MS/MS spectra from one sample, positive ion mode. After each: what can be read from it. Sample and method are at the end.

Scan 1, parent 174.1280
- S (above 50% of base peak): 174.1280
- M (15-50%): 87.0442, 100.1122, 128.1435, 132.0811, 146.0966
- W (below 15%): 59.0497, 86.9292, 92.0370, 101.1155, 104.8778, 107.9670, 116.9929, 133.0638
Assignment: Tentative composition C12H16N+. RT = 389 s

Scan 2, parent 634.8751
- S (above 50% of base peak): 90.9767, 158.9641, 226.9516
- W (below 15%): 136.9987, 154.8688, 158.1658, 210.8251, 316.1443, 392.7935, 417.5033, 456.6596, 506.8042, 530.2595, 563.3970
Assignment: Likely inorganic or metal-containing ion. RT = 388 s

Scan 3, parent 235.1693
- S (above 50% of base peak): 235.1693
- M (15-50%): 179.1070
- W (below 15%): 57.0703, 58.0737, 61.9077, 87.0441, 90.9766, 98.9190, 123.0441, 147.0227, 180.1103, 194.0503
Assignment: [M+H]+ of C15H22O2; best candidate, uncertain: 3,5-Ditert-butyl-4-hydroxybenzaldehyde, CC(C)(C)c1cc(C=O)cc(C(C)(C)C)c1O. RT = 388 s.
Structure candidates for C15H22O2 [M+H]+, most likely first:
3,5-Ditert-butyl-4-hydroxybenzaldehyde, CC(C)(C)c1cc(C=O)cc(C(C)(C)C)c1O, p=0.66
3,5-Di-tert-butylsalicylaldehyde, CC(C)(C)c1cc(C=O)c(O)c(C(C)(C)C)c1, p=0.19
3,5-Di-tert-butylbenzoic acid, CC(C)(C)c1cc(C(=O)O)cc(C(C)(C)C)c1, p=0.03
not listed, p=0.12
Annotated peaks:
235.1693 precursor
179.1070 C11H15O2+ loss of C4H8
123.0441 C7H7O2+
87.0441 C4H7O2+
57.0703 C4H9+

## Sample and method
Instrument: Q Exactive
Study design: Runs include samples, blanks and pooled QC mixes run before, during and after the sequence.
Dataset: Laboratory UC Berkeley Metabolomics
